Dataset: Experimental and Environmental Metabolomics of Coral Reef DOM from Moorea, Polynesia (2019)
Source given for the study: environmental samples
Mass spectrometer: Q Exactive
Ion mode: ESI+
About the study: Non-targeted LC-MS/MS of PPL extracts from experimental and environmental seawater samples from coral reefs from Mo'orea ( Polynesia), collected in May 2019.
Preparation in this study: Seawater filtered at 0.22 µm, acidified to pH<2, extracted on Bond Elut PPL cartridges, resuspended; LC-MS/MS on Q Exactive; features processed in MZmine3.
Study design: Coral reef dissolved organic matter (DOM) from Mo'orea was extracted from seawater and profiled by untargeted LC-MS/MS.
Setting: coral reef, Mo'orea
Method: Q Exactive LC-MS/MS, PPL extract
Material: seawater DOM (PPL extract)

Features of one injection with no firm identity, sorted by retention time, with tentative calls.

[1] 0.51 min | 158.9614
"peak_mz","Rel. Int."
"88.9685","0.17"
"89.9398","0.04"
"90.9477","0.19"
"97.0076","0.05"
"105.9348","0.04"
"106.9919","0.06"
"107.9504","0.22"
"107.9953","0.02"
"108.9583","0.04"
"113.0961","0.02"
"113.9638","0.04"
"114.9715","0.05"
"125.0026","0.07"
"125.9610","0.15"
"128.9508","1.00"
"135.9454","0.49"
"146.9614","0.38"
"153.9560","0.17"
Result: Reads as inorganic or metal-containing ion. (p = 0.80)

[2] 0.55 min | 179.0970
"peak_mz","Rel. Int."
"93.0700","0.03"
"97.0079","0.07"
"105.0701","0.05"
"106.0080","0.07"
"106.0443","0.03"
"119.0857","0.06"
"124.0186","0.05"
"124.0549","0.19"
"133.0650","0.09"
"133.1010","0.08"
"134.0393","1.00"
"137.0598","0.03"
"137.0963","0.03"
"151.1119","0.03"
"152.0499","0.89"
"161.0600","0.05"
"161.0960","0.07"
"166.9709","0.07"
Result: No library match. Formula: undetermined. Precursor loses C2H7N to 134.0393.

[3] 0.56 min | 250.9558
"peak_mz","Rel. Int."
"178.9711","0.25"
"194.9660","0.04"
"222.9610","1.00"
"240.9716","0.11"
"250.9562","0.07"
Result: Reads as inorganic or metal-containing ion. (p = 0.80)

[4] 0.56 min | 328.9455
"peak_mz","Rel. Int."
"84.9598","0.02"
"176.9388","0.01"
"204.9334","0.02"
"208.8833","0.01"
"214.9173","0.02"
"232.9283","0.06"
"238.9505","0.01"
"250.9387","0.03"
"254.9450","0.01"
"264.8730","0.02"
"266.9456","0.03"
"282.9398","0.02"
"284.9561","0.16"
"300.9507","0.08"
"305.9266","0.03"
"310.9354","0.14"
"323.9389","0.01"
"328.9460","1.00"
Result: Reads as inorganic or metal-containing ion. (p = 0.80)

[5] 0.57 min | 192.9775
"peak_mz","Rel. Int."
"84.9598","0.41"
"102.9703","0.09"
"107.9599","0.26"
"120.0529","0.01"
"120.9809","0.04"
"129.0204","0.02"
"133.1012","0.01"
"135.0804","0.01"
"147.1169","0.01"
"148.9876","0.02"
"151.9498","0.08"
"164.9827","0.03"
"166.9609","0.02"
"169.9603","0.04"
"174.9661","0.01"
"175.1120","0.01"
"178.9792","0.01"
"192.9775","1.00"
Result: Reads as calcium adduct ion (CaC3H4N3O3Na+). (p = 0.76)

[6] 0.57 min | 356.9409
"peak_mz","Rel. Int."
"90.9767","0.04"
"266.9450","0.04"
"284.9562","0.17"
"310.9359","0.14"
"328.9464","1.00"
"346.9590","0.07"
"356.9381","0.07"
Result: Reads as inorganic or metal-containing ion. (p = 0.80)

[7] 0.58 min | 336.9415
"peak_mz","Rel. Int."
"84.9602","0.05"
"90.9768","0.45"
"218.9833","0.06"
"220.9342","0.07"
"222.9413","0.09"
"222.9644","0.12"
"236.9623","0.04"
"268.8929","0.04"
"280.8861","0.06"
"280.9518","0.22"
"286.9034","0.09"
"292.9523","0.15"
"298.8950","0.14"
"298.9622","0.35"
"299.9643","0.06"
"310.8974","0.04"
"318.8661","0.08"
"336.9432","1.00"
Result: Reads as inorganic or metal-containing ion. (p = 0.80)

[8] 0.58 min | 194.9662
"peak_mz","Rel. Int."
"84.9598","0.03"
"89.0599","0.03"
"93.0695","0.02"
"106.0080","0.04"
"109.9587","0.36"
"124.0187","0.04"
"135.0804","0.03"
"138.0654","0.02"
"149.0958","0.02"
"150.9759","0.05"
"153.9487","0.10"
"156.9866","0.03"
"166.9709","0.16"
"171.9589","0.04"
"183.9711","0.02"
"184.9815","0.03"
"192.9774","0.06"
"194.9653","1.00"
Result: Reads as inorganic or metal-containing ion. (p = 0.80)

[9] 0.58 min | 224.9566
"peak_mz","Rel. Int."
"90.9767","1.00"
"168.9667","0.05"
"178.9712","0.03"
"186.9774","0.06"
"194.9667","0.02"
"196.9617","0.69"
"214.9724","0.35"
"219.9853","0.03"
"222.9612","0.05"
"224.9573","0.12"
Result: Reads as inorganic or metal-containing ion. (p = 0.80)

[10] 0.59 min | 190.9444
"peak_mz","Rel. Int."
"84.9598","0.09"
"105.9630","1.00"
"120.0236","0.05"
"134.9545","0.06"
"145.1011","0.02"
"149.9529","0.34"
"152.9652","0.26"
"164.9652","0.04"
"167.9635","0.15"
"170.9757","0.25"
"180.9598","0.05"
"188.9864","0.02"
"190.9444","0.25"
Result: Reads as inorganic or metal-containing ion. (p = 0.80)

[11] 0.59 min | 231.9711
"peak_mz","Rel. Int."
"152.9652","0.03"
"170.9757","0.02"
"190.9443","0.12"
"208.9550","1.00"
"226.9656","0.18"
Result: Reads as inorganic or metal-containing ion. (p = 0.80)

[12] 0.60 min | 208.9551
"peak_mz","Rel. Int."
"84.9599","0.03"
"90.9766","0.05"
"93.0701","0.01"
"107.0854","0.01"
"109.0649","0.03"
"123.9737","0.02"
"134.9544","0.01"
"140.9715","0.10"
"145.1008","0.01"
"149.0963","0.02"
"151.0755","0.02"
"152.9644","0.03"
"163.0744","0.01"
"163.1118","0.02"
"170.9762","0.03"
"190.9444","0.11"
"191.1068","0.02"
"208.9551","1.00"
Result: Reads as inorganic or metal-containing ion. This scan alone may not settle the call. (p = 0.78)

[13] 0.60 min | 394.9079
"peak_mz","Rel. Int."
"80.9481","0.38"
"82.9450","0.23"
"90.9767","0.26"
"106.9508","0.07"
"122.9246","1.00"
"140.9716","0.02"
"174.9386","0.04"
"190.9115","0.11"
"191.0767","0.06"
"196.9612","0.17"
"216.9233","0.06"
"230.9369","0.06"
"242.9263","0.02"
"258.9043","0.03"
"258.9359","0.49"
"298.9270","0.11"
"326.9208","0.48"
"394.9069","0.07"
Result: Reads as inorganic or metal-containing ion. (p = 0.80)

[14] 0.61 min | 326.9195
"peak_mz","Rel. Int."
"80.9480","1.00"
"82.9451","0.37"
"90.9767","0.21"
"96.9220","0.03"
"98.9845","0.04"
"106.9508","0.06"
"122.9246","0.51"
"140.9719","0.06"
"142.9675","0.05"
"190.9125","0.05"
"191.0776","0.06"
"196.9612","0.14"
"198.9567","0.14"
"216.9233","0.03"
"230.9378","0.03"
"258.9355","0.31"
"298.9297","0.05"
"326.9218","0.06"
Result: Reads as inorganic or metal-containing ion. (p = 0.80)

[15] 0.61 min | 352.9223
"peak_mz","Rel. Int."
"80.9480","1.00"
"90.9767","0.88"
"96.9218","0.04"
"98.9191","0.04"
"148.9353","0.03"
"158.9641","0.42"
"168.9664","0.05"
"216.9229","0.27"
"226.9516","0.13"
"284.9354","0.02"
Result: Reads as inorganic or metal-containing ion. (p = 0.80)

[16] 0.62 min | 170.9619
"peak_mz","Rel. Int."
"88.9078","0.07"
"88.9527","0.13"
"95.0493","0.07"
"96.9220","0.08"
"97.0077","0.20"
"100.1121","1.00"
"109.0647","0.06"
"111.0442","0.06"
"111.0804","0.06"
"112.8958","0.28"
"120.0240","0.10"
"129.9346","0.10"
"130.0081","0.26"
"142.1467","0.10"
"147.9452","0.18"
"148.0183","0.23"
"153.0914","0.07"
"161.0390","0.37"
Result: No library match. Formula: undetermined.

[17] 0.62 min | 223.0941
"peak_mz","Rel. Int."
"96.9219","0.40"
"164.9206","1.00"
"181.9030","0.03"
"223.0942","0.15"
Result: Ion formula C10H16NaO4+; adduct and structure open. This ion alone may not settle the call. Some main peaks are unassigned, so the spectrum may be mixed.

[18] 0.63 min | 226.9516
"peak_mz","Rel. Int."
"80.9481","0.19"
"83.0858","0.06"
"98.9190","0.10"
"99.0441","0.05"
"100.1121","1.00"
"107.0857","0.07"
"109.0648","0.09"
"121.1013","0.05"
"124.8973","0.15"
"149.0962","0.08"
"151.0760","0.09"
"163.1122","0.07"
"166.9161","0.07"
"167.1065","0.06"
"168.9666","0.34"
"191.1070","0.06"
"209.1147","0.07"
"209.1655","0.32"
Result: Reads as salt cluster ion (C3H3O6Na4+). This scan alone may not settle the call. (p = 0.95)

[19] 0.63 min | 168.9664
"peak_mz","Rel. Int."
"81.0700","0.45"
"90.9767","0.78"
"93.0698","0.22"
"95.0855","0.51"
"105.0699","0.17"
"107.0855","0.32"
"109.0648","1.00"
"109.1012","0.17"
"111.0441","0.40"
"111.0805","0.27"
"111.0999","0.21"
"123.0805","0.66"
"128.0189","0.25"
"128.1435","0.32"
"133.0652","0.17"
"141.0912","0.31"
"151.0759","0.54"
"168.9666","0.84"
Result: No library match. Formula: undetermined.

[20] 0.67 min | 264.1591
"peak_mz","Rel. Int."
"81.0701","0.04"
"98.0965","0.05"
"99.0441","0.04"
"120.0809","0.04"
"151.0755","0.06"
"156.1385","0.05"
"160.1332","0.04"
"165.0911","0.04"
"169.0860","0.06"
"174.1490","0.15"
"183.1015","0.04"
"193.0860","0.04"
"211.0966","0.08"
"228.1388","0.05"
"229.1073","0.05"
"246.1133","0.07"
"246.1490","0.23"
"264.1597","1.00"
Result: Tentative composition C15H22NO3+. (p = 0.59).
Peaks:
  81.0701 C6H9+ loss of C9H13NO3
  98.0965 C6H12N+ loss of C9H10O3
  99.0441 C5H7O2+ loss of C10H15NO
  120.0809 C8H10N+ loss of C7H12O3
  151.0755 C9H11O2+ loss of C6H11NO
  156.1385 C9H18NO+ loss of C6H4O2
  160.1332 C8H18NO2+ loss of C7H4O
  169.0860 C9H13O3+ loss of C6H9N
  183.1015 C10H15O3+ loss of C5H7N
  193.0860 C11H13O3+ loss of C4H9N
  228.1388 C15H18NO+ loss of 2 H2O
  246.1490 C15H20NO2+ loss of H2O
  264.1597 C15H22NO3+ precursor

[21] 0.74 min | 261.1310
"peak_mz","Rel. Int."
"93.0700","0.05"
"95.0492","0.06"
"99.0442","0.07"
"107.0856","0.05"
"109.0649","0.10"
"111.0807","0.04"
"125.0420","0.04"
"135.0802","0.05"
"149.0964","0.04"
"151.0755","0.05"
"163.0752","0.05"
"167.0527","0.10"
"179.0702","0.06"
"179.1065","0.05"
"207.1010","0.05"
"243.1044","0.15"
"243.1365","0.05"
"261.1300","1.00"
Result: C10H22NaO6+; most likely C10H22O6 as [M+Na]+. No structure assigned. This ion alone may not settle the call. (p = 0.71).
Peaks:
  93.0700 C7H9+ loss of C3H13NaO6
  95.0492 C6H7O+ loss of C4H15NaO5
  99.0442 C5H7O2+ loss of C5H15NaO4
  107.0856 C8H11+ loss of C2H11NaO6
  109.0649 C7H9O+ loss of C3H13NaO5
  111.0807 C7H11O+ loss of C3H11NaO5
  151.0755 C9H11O2+ loss of CH11NaO4
  261.1300 C10H22NaO6+ precursor

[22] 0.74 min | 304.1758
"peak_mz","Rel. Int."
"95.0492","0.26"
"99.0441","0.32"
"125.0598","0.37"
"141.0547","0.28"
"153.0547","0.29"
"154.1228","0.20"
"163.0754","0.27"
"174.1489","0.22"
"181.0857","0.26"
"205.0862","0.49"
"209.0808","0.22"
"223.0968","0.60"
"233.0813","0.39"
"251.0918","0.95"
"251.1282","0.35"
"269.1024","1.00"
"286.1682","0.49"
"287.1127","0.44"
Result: Tentative composition C14H26NO6+. (p = 0.67).
Peaks:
  95.0492 C6H7O+
  99.0441 C5H7O2+
  141.0547 C7H9O3+ loss of C7H17NO3
  153.0547 C8H9O3+ loss of C6H17NO3
  154.1228 C9H16NO+ loss of C5H10O5
  163.0754 C10H11O2+ loss of C4H15NO4
  174.1489 C9H20NO2+ loss of C5H6O4
  205.0862 C12H13O3+ loss of C2H13NO3
  209.0808 C11H13O4+ loss of C3H13NO2
  223.0968 C12H15O4+ loss of C2H11NO2
  251.1282 C14H19O4+ loss of 2 H2O + NH3

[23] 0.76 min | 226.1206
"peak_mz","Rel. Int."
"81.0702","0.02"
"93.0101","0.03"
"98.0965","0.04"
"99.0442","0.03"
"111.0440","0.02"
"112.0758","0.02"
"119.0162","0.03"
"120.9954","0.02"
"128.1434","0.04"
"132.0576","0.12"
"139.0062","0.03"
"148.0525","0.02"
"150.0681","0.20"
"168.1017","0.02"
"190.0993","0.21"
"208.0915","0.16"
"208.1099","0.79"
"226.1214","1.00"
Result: Tentative composition C10H21KNO2+. This ion alone may not settle the call. (p = 0.70).
Peaks:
  98.0965 C6H12N+ loss of C4H9KO2
  128.1434 C8H18N+ loss of C2H3KO2
  150.0681 C7H13KN+ loss of C3H8O2
  190.0993 C10H17KN+ loss of 2 H2O
  208.1099 C10H19KNO+ loss of H2O
  226.1214 C10H21KNO2+ precursor

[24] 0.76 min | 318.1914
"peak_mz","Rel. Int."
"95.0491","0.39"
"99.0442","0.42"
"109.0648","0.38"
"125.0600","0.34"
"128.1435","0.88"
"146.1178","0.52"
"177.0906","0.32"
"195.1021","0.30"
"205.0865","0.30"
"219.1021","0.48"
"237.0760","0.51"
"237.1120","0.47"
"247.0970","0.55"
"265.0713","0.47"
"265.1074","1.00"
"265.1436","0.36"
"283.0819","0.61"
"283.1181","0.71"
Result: Reads as calcium adduct ion (CaC10H31N4O3Na+). (p = 0.57)

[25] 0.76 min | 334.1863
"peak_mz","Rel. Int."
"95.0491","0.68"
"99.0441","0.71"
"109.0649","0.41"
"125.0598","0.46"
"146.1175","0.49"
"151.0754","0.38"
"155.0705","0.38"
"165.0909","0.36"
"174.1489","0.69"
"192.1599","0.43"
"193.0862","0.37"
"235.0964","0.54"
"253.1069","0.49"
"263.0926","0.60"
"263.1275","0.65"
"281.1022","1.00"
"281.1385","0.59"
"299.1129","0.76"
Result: Tentative composition C15H28NO7+. (p = 0.80).
Peaks:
  95.0491 C6H7O+
  99.0441 C5H7O2+
  109.0649 C7H9O+
  151.0754 C9H11O2+ loss of C6H17NO5
  155.0705 C8H11O3+ loss of C7H17NO4
  174.1489 C9H20NO2+ loss of C6H8O5
  192.1599 C9H22NO3+ loss of C6H6O4
  235.0964 C13H15O4+ loss of C2H13NO3
  253.1069 C13H17O5+ loss of C2H11NO2
  263.1275 C15H19O4+ loss of H9NO3
  281.1385 C15H21O5+ loss of 2 H2O + NH3
